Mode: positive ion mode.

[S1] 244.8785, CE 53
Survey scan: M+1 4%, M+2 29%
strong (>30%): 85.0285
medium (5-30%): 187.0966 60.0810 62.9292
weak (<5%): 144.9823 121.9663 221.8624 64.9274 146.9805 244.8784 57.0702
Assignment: No confident match or formula. Retention time: 5.5 min.

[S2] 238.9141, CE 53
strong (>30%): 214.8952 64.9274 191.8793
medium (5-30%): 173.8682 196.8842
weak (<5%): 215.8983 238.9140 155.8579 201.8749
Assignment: Reads as inorganic or metal-containing ion. The spectrum may be mixed. Retention time: 5.5 min.

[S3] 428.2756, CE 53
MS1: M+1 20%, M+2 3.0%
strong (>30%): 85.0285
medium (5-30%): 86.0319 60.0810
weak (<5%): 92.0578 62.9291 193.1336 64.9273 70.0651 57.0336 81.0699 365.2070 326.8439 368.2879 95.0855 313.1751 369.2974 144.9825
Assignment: Low-mass fragments fit 85.0285 C4H5O2+, 60.0810 C3H10N+. Possible markers: 85.0285 (the acylcarnitine marker). Candidate ion formulas, none certain: C21H38N3O6+ 0.47. Retention time: 5.5 min.

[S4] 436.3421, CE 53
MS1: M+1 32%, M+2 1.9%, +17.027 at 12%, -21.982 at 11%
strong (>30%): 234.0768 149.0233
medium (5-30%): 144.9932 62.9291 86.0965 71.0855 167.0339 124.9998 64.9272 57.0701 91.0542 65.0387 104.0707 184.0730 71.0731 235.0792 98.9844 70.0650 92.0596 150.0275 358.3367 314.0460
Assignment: Tentative composition C26H46NO4+. Retention time: 5.5 min.

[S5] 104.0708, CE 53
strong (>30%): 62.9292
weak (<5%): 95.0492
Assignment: Tentative composition C4H10NO2+. The call may need more than this one scan. Much of the strong signal is not assigned to this ion. The spectrum may be mixed. Retention time: 5.6 min.

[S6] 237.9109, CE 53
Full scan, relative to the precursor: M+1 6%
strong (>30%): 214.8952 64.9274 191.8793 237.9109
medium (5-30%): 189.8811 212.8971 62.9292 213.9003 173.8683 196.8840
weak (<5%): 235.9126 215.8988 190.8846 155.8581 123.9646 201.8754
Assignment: Reads as inorganic or metal-containing ion. Retention time: 5.6 min.

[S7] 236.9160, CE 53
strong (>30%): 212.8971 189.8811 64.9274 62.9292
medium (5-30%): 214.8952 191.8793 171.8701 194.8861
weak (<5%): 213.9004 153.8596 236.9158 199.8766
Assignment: Reads as inorganic or metal-containing ion. Retention time: 5.6 min.

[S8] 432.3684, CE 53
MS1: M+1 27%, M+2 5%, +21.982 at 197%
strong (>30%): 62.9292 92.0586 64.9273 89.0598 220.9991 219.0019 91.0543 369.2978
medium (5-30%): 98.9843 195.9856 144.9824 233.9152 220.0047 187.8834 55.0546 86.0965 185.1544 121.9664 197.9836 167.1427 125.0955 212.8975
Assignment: Low-mass fragments fit 167.1427 C11H19O+, 91.0543 C7H7+, 89.0598 C4H9O2+, 86.0965 C5H12N+, 55.0546 C4H7+. Possible markers: 91.0543 (benzyl or tropylium), 89.0598 (polyethylene glycol unit). Retention time: 5.6 min.

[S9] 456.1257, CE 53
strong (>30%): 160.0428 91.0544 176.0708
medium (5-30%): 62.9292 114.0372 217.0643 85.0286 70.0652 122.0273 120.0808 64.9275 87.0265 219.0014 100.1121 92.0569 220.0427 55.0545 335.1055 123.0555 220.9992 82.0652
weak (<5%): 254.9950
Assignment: Ion C19H26N3O6S2+, likely [M+H]+ of C19H25N3O6S2; structure open. The spectrum may be mixed. Retention time: 5.6 min.
Ranked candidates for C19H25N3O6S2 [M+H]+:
- benzylpenicilloyl-cysteine, CC1(C)SC(C(NC(=O)Cc2ccccc2)C(=O)NC(CS)C(=O)O)NC1C(=O)O (0.44)
- something else (0.56)
Peak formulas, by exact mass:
- m/z 335.1055 C16H19N2O4S+
- m/z 220.0427 C11H10NO2S+
- m/z 176.0708 C10H10NO2+
- m/z 160.0428 C6H10NO2S+
- m/z 123.0555 C6H7N2O+
- m/z 122.0273 C3H8NO2S+
- m/z 120.0808 C8H10N+
- m/z 114.0372 C5H8NS+
- m/z 100.1121 C6H14N+
- m/z 91.0544 C7H7+
- m/z 87.0265 C4H7S+
- m/z 85.0286 C4H5O2+
- m/z 82.0652 C5H8N+
- m/z 70.0652 C4H8N+
- m/z 55.0545 C4H7+

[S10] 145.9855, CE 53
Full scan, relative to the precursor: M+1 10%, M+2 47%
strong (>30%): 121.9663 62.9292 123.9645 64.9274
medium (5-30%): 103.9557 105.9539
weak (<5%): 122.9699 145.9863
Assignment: Reads as inorganic or metal-containing ion. Retention time: 5.6 min.

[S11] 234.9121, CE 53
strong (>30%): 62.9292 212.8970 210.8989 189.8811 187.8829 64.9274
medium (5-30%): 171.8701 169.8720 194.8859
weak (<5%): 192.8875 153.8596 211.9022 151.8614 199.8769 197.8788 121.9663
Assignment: Reads as inorganic or metal-containing ion. The spectrum may be mixed. Retention time: 5.6 min.

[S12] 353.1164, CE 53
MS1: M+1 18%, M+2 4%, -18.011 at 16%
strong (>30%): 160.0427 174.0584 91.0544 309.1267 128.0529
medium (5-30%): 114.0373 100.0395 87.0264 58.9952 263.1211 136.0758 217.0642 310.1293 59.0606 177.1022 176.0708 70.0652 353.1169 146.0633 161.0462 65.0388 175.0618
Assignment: [M+H]+ of C16H20N2O5S; best candidate, uncertain: Benzylpenicilloic acid, CC1(C)SC(C(NC(=O)Cc2ccccc2)C(=O)O)NC1C(=O)O. Likely class: Carboxylic acids and derivatives. Retention time: 5.7 min.
Ranked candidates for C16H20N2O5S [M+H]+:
- Benzylpenicilloic acid, CC1(C)SC(C(NC(=O)Cc2ccccc2)C(=O)O)NC1C(=O)O (0.69)
- CC1(C)C(C(=O)O)N2C(=O)C(NC(=O)Cc3ccccc3)C2[SH]1O (0.07)
- something else (0.24)
Peak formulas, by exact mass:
- m/z 353.1169 C16H21N2O5S+ precursor
- m/z 309.1267 C15H21N2O3S+ (CO2 lost)
- m/z 263.1211 C14H19N2OS+ (C2H2O4 lost)
- m/z 217.0642 C8H13N2O3S+
- m/z 177.1022 C10H13N2O+
- m/z 176.0708 C10H10NO2+
- m/z 174.0584 C7H12NO2S+
- m/z 160.0427 C6H10NO2S+
- m/z 146.0633 C6H12NOS+
- m/z 136.0758 C8H10NO+
- m/z 128.0529 C6H10NS+
- m/z 114.0373 C5H8NS+
- m/z 100.0395 C4H6NO2+
- m/z 91.0544 C7H7+
- m/z 87.0264 C4H7S+
- m/z 70.0652 C4H8N+
- m/z 65.0388 C5H5+
- m/z 59.0606 C2H7N2+
- m/z 58.9952 C2H3S+

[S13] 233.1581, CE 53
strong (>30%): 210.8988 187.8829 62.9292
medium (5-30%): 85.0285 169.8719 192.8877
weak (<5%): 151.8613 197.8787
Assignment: Ion formula C11H22NO4+; adduct and structure open. The selected precursor is its M+1 isotope peak. The spectrum may be mixed. Retention time: 5.7 min.

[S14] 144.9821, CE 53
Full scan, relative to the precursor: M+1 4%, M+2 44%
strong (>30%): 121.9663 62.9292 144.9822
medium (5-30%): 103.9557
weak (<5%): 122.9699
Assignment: Reads as inorganic or metal-containing ion. Retention time: 5.8 min.

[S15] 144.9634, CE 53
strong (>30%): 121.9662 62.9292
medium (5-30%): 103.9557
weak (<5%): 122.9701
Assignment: Reads as inorganic or metal-containing ion. The spectrum may be mixed. Retention time: 5.8 min.

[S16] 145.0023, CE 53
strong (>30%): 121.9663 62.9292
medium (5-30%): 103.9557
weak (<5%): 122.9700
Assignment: Reads as inorganic or metal-containing ion. The spectrum may be mixed. Retention time: 5.8 min.

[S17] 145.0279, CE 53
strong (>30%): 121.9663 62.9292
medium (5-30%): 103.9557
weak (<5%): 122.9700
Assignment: Reads as inorganic or metal-containing ion. The spectrum may be mixed. Retention time: 5.8 min.

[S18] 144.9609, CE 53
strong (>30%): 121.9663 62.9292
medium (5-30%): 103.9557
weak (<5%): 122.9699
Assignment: Reads as inorganic or metal-containing ion. The spectrum may be mixed. Retention time: 5.8 min.

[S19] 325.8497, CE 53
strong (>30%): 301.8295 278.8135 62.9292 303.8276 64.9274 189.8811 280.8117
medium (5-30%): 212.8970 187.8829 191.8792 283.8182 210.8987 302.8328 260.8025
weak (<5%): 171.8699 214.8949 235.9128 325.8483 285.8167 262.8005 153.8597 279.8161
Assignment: Reads as inorganic or metal-containing ion. Retention time: 5.9 min.

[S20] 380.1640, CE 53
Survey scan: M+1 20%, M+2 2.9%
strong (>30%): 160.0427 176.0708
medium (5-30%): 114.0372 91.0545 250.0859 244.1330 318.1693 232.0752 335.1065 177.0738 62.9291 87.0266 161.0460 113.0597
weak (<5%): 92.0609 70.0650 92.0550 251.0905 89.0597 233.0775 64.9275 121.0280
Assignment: Candidate ion formulas, none certain: C18H26N3O4S+ 0.86. If right, neutral C18H25N3O4S, [M+H]+. Under C18H26N3O4S+: fragment formulas: 335.1065 C16H19N2O4S+, 318.1693 C18H24NO4+, 244.1330 C15H18NO2+, 176.0708 C10H10NO2+, 160.0427 C6H10NO2S+, 114.0372 C5H8NS+, 113.0597 C6H9O2+, 91.0545 C7H7+, 87.0266 C4H7S+, 70.0650 C4H8N+. Retention time: 5.9 min.

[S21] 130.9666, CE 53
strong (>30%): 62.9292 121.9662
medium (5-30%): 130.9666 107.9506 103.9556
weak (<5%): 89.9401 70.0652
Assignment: Reads as copper adduct ion (CuC3H4N2+). Retention time: 5.9 min.

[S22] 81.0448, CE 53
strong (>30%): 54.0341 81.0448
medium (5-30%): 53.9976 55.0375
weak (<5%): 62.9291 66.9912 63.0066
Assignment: Tentative composition C4H5N2+. The call may need more than this one scan. Retention time: 5.9 min.
Ranked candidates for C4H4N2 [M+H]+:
- Pyridazine, c1ccnnc1 (0.20)
- Pyrimidine, c1cncnc1 (0.07)
- Pyrazine, c1cnccn1 (0.03)
- something else (0.70)
Peak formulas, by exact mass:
- m/z 81.0448 C4H5N2+ precursor
- m/z 54.0341 C3H4N+ (HCN lost)

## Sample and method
Acquired on: Thermo Q Exactive Orbitrap
Study design: Ovarian cancer cell lines OVCAR-5 and CaOV3 and their carboplatin-resistant derivatives were compared by untargeted metabolomics to find features of chemoresistance. Media-only controls, extraction blanks and pooled QCs were also run.
Run type: pooled QC
Method: MS/MS positive mode
Sample metadata: material: Cultured cells; chromatography: HILIC; SeQuant ZIC-pHILIC (150 x 4.2 mm, 5 um)
Project: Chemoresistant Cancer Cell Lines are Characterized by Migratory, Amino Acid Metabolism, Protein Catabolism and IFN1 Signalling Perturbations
